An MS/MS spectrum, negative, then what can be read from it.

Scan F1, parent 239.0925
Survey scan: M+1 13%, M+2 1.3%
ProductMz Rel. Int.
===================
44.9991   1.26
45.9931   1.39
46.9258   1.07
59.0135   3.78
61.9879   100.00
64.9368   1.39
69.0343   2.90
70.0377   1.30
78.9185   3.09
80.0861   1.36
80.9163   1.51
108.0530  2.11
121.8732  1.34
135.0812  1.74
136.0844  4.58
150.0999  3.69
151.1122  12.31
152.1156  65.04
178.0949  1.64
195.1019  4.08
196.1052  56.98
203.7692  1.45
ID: Ion formula C12H15O5-; adduct and structure open. This scan alone may not settle the call. Some main peaks are unassigned, so the spectrum may be mixed. Retention time: 2.7 min. Collision energy 35.

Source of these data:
Organism: Homo sapiens
Acquired on: Thermo Orbitrap Fusion Lumos Tribrid
Preparation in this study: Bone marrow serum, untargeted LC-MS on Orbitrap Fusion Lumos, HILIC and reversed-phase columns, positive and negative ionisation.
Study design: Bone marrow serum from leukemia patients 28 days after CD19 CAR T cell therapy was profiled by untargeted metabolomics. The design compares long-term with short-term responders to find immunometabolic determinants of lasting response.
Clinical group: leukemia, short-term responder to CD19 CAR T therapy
Material: bone marrow serum
Time: day 28 after CAR T infusion
Method: HILIC negative
Treatment: CD19 CAR T cell therapy
Data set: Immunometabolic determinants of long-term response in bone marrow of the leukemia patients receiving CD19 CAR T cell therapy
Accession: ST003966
